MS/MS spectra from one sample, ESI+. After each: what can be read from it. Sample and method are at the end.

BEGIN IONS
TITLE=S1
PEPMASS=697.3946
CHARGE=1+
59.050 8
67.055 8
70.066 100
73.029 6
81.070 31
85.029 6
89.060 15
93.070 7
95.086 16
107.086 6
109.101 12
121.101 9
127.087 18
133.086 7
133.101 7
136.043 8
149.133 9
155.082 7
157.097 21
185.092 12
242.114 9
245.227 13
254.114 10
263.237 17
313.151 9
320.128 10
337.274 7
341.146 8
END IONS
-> Ion formula probably C33H57N6O8S+. Another ion of the same compound would help confirm this. Confidence 0.70. Eluted at 4.9 min.
Peak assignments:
- 341.146 C14H21N4O6+
- 337.274 C21H37O3+
- 313.151 C13H21N4O5+
- 263.237 C18H31O+
- 254.114 C11H16N3O4+
- 245.227 C18H29+
- 242.114 C10H16N3O4+
- 185.092 C8H13N2O3+
- 157.097 C7H13N2O2+
- 155.082 C7H11N2O2+
- 149.133 C11H17+
- 136.043 C4H10NO2S+
- 127.087 C6H11N2O+
- 109.101 C8H13+
- 107.086 C8H11+
- 95.086 C7H11+
- 93.070 C7H9+
- 85.029 C4H5O2+
- 81.070 C6H9+
- 73.029 C3H5O2+
- 70.066 C4H8N+
- 67.055 C5H7+
- 59.050 C3H7O+

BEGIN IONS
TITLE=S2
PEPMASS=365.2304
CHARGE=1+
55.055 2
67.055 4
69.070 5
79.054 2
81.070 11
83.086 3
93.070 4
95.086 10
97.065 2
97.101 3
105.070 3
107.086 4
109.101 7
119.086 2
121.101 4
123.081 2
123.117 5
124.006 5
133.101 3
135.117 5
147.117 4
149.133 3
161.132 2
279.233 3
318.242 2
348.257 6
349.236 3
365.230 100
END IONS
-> Ion formula probably C19H34NaO5+. A better scan would help confirm this. Confidence 0.74. Eluted at 5.0 min.
Peak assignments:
- 365.230 precursor
- 279.233 C18H31O2+ (loss of CH3NaO3)
- 161.132 C12H17+
- 149.133 C11H17+
- 147.117 C11H15+
- 123.117 C9H15+
- 123.081 C8H11O+
- 119.086 C9H11+
- 109.101 C8H13+
- 107.086 C8H11+
- 105.070 C8H9+
- 97.101 C7H13+
- 97.065 C6H9O+
- 95.086 C7H11+
- 93.070 C7H9+
- 83.086 C6H11+
- 81.070 C6H9+
- 79.054 C6H7+
- 69.070 C5H9+
- 67.055 C5H7+
- 55.055 C4H7+

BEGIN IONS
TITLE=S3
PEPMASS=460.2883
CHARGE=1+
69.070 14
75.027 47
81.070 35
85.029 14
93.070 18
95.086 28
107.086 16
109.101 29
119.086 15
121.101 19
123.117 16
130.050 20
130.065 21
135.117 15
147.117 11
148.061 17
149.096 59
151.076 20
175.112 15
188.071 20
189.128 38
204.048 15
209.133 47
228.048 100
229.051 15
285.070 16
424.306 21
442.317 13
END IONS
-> Formula candidates: C27H42NO3S+ (score 0.71, explains 88%). If right, neutral C27H41NO3S, [M+H]+. Under C27H42NO3S+: assigned ions: 228.048 C13H10NOS+, 209.133 C16H17+, 204.048 C11H10NOS+, 189.128 C13H17O+, 188.071 C11H10NO2+, 175.112 C12H15O+, 151.076 C9H11O2+, 149.096 C10H13O+, 147.117 C11H15+, 130.065 C9H8N+, 130.050 C5H8NO3+, 123.117 C9H15+, 119.086 C9H11+, 109.101 C8H13+, 107.086 C8H11+, 95.086 C7H11+, 93.070 C7H9+, 85.029 C4H5O2+, 81.070 C6H9+, 75.027 C3H7S+, 69.070 C5H9+. Eluted at 4.4 min.

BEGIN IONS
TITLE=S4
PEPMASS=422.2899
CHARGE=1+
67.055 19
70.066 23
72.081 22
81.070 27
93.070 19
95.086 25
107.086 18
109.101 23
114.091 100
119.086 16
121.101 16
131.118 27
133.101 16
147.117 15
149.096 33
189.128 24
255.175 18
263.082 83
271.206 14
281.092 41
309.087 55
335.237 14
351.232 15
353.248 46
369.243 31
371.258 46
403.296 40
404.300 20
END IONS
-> Low-mass fragments fit 149.096 C10H13O+, 147.117 C11H15+, 131.118 C6H15N2O+, 119.086 C9H11+, 114.091 C6H12NO+, 109.101 C8H13+, 107.086 C8H11+, 95.086 C7H11+, 93.070 C7H9+, 81.070 C6H9+, 72.081 C4H10N+, 70.066 C4H8N+, 67.055 C5H7+. Often a marker: 70.066 (proline immonium); isomers are possible. Eluted at 4.3 min.

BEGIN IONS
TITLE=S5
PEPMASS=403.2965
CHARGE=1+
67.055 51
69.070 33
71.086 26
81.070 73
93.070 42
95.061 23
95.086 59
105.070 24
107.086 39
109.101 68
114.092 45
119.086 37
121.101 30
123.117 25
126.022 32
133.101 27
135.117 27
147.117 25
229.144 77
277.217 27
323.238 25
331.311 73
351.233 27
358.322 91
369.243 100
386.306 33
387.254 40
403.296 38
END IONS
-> Ion formula probably C24H39N2O3+. Another ion of the same compound would help confirm this. Confidence 0.60. Eluted at 4.5 min.
Peak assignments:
- 403.296 precursor
- 331.311 C22H39N2+ (loss of C2O3)
- 323.238 C23H31O+ (loss of CH8N2O2)
- 277.217 C18H29O2+
- 147.117 C11H15+
- 123.117 C9H15+
- 119.086 C9H11+
- 114.092 C6H12NO+
- 109.101 C8H13+
- 107.086 C8H11+
- 105.070 C8H9+
- 95.086 C7H11+
- 95.061 C5H7N2+
- 93.070 C7H9+
- 81.070 C6H9+
- 71.086 C5H11+
- 69.070 C5H9+
- 67.055 C5H7+

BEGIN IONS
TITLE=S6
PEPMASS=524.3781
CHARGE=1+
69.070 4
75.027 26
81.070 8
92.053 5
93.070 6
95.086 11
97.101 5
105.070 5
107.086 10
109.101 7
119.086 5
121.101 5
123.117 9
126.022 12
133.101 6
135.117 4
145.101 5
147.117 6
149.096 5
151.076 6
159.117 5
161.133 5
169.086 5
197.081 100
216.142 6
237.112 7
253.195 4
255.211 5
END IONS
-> Formula candidates: C30H54NO4S+ (score 0.59, explains 100%). If right, neutral C30H53NO4S, [M+H]+. Under C30H54NO4S+: main product ions: 255.211 C19H27+, 253.195 C19H25+, 237.112 C13H17O4+, 216.142 C11H22NOS+, 197.081 C10H13O4+, 169.086 C9H13O3+, 161.133 C12H17+, 159.117 C12H15+, 151.076 C9H11O2+, 149.096 C10H13O+, 147.117 C11H15+, 145.101 C11H13+, 126.022 C2H8NO3S+, 123.117 C9H15+, 119.086 C9H11+, 109.101 C8H13+, 107.086 C8H11+, 105.070 C8H9+, 97.101 C7H13+, 95.086 C7H11+, 93.070 C7H9+, 92.053 C3H10NS+, 81.070 C6H9+, 75.027 C3H7S+, 69.070 C5H9+. Eluted at 4.3 min.

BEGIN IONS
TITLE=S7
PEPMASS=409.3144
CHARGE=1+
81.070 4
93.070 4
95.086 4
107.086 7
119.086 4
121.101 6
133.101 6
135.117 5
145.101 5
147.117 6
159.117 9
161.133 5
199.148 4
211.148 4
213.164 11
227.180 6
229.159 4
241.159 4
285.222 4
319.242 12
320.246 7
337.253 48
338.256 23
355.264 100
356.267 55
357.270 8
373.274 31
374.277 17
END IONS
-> [M+NH4]+ of C24H38O4; a weak lead is 7alpha-hydroxy-3-oxo-5beta-cholan-24-oate, CC(CCC(=O)O)C1CCC2C3C(O)CC4CC(=O)CCC4(C)C3CCC12C or something close to it. Class: Steroids and steroid derivatives. The selected precursor is its M+1 isotope peak. Confidence 0.64. Eluted at 4.8 min.

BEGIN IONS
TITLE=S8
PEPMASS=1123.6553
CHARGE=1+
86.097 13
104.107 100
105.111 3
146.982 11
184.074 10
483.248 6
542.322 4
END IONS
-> Low-mass fragments fit 104.107 C5H14NO+, 86.097 C5H12N+. Often a marker: 104.107 (choline); isomers are possible. Eluted at 4.9 min.

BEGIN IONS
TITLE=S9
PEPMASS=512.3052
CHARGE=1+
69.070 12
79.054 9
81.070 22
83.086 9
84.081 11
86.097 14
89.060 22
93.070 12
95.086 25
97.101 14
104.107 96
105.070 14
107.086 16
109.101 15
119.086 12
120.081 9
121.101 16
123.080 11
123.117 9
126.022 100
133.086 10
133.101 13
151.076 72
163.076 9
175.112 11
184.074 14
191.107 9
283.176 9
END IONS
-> Ion C27H46NO6S+, likely [M+H]+ of C27H45NO6S; structure open. Confidence 0.77. Eluted at 5.0 min.
Chance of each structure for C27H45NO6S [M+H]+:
- Cc1c(O)cc2c(c1C)OC(C)(CCCC(C)CCCC(C)CCC(=O)NCCS(=O)(=O)O)CC2 (in silico) (0.09)
- CC(C1CC1C(=O)NCCS(=O)(=O)O)C1CCC2C3C(O)CC4CC(O)CCC4(C)C3CCC12C (0.03)
- other (0.88)
Peak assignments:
- 191.107 C12H15O2+
- 184.074 C9H12O4+•
- 175.112 C12H15O+
- 163.076 C10H11O2+
- 151.076 C9H11O2+
- 126.022 C2H8NO3S+
- 123.117 C9H15+
- 123.080 C8H11O+
- 120.081 C8H10N+
- 119.086 C9H11+
- 109.101 C8H13+
- 107.086 C8H11+
- 105.070 C8H9+
- 104.107 C5H14NO+
- 97.101 C7H13+
- 95.086 C7H11+
- 93.070 C7H9+
- 86.097 C5H12N+
- 84.081 C5H10N+
- 83.086 C6H11+
- 81.070 C6H9+
- 79.054 C6H7+
- 69.070 C5H9+

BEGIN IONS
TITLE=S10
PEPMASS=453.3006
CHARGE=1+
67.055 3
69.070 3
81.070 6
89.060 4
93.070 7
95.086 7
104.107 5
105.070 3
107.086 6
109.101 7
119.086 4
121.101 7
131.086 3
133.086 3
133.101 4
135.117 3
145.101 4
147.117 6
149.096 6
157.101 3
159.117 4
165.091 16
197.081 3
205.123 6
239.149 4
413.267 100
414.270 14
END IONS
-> Ion formula probably C29H41O4+. Eluted at 4.5 min.

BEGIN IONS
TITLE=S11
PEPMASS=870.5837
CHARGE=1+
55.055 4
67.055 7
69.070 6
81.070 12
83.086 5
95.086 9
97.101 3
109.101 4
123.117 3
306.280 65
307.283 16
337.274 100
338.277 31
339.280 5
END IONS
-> Low-mass fragments fit 95.086 C7H11+, 81.070 C6H9+, 69.070 C5H9+, 67.055 C5H7+. Eluted at 4.8 min.

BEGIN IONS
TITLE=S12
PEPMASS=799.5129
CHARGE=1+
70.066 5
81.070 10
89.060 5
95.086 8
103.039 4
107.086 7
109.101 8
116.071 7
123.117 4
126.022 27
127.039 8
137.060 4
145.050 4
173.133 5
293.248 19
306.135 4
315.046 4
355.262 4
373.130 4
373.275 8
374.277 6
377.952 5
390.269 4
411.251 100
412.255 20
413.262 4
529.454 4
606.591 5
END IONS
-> Ion formula probably C48H72NaO8+. Confidence 0.84. Eluted at 4.6 min.
Peak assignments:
- 411.251 C24H36NaO4+
- 373.275 C24H37O3+
- 373.130 C20H21O7+
- 355.262 C22H36NaO2+
- 293.248 C19H33O2+
- 173.133 C13H17+
- 145.050 C6H9O4+
- 137.060 C8H9O2+
- 127.039 C6H7O3+
- 123.117 C9H15+
- 109.101 C8H13+
- 107.086 C8H11+
- 95.086 C7H11+
- 81.070 C6H9+

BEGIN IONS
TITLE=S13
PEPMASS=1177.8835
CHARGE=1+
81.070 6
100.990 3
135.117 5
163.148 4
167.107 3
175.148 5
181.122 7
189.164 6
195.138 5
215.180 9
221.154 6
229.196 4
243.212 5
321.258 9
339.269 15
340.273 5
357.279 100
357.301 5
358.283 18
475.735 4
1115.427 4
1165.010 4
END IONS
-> Low-mass fragments fit 81.070 C6H9+. Eluted at 4.8 min.

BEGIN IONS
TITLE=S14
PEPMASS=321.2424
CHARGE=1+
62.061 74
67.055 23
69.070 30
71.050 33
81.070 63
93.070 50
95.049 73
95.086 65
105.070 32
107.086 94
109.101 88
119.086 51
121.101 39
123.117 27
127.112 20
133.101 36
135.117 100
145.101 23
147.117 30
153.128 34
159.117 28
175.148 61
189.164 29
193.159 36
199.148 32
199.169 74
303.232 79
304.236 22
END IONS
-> Ion C20H33O3+, likely [M+H]+ of C20H32O3; structure open. Confidence 0.76. Eluted at 4.5 min.
Peak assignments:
- 303.232 C20H31O2+ (loss of H2O)
- 199.169 C12H23O2+
- 193.159 C13H21O+
- 189.164 C14H21+
- 175.148 C13H19+
- 159.117 C12H15+
- 153.128 C10H17O+
- 147.117 C11H15+
- 145.101 C11H13+
- 127.112 C8H15O+
- 123.117 C9H15+
- 119.086 C9H11+
- 109.101 C8H13+
- 107.086 C8H11+
- 105.070 C8H9+
- 95.086 C7H11+
- 95.049 C6H7O+
- 93.070 C7H9+
- 81.070 C6H9+
- 71.050 C4H7O+
- 69.070 C5H9+
- 67.055 C5H7+

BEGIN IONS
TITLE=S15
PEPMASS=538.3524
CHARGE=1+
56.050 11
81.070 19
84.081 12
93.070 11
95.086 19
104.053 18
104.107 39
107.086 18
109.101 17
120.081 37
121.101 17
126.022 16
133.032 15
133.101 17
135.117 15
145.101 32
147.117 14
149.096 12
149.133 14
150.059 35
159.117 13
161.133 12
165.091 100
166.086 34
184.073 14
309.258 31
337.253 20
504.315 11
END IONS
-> Ion formula probably C26H53NO8P+. Another ion of the same compound would help confirm this. Confidence 0.65. Eluted at 4.8 min.
Peak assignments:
- 309.258 C23H33+
- 184.073 C5H15NO4P+
- 166.086 C9H12NO2+
- 165.091 C10H13O2+
- 161.133 C12H17+
- 159.117 C12H15+
- 149.133 C11H17+
- 149.096 C10H13O+
- 147.117 C11H15+
- 145.101 C11H13+
- 120.081 C8H10N+
- 109.101 C8H13+
- 107.086 C8H11+
- 104.107 C5H14NO+
- 95.086 C7H11+
- 93.070 C7H9+
- 84.081 C5H10N+
- 81.070 C6H9+
- 56.050 C3H6N+

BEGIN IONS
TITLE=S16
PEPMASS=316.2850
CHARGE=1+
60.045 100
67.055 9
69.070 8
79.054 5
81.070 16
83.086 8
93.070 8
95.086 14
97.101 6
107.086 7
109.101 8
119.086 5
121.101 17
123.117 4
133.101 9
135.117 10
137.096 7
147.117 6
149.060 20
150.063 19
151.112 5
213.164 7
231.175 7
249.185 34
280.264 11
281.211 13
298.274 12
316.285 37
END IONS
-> Ion C18H38NO3+, likely [M+H]+ of C18H37NO3; structure open. Confidence 0.71. Eluted at 4.4 min.
Peak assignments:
- 316.285 precursor
- 298.274 C18H36NO2+ (loss of H2O)
- 280.264 C18H34NO+ (loss of 2 H2O)
- 151.112 C10H15O+
- 147.117 C11H15+
- 137.096 C9H13O+
- 123.117 C9H15+
- 119.086 C9H11+
- 109.101 C8H13+
- 107.086 C8H11+
- 97.101 C7H13+
- 95.086 C7H11+
- 93.070 C7H9+
- 83.086 C6H11+
- 81.070 C6H9+
- 79.054 C6H7+
- 69.070 C5H9+
- 67.055 C5H7+
- 60.045 C2H6NO+

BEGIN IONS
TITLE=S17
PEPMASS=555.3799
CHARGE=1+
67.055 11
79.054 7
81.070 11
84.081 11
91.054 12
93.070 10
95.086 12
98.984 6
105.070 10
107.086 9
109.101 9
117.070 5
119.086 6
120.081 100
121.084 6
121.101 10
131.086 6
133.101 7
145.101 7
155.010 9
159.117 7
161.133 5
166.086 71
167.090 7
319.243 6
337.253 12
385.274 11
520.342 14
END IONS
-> Ion C33H51N2O5+, likely [M+NH4]+ of C33H47NO5; structure open. Confidence 0.99. Eluted at 5.0 min.
Chance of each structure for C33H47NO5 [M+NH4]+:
- CC(CCC(=O)NC(Cc1ccccc1)C(=O)O)C1CCC2C3C(O)CC4CC(=O)CCC4(C)C3CCC12C (in silico) (0.11)
- CC(CCC(=O)NC(Cc1ccccc1)C(=O)O)C1CCC2C3CC(=O)C4CC(O)CCC4(C)C3CCC12C (in silico) (0.03)
- other (0.86)
Peak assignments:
- 520.342 C33H46NO4+ (loss of H2O + NH3)
- 385.274 C25H37O3+
- 337.253 C24H33O+
- 319.243 C24H31+
- 166.086 C9H12NO2+
- 161.133 C12H17+
- 159.117 C12H15+
- 145.101 C11H13+
- 131.086 C10H11+
- 120.081 C8H10N+
- 119.086 C9H11+
- 117.070 C9H9+
- 109.101 C8H13+
- 107.086 C8H11+
- 105.070 C8H9+
- 95.086 C7H11+
- 93.070 C7H9+
- 91.054 C7H7+
- 84.081 C5H10N+
- 81.070 C6H9+
- 79.054 C6H7+
- 67.055 C5H7+

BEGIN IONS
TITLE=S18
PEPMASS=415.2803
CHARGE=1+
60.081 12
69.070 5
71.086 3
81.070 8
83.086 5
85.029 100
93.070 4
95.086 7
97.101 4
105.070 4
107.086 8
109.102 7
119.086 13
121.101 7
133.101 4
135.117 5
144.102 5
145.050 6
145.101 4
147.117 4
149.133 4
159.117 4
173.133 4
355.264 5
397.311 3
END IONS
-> Formula candidates: C21H39N2O6+ (score 0.57, explains 96%). If right, neutral C21H38N2O6, [M+H]+. Under C21H39N2O6+: fragments: 145.101 C11H13+, 145.050 C6H9O4+, 144.102 C7H14NO2+, 119.086 C9H11+, 109.102 C8H13+, 107.086 C8H11+, 97.101 C7H13+, 95.086 C7H11+, 85.029 C4H5O2+, 83.086 C6H11+, 81.070 C6H9+, 69.070 C5H9+, 60.081 C3H10N+. Eluted at 4.8 min.

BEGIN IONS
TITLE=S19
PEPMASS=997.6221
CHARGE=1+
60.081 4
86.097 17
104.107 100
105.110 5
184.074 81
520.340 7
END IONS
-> Low-mass fragments fit 104.107 C5H14NO+, 86.097 C5H12N+. Often a marker: 104.107 (choline); isomers are possible. Eluted at 4.9 min.

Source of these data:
Organism or sample type: Mus musculus
Acquired on: Q Exactive
This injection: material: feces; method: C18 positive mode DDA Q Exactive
Data set: Maternal Infant Mouse Antibiotics
MassIVE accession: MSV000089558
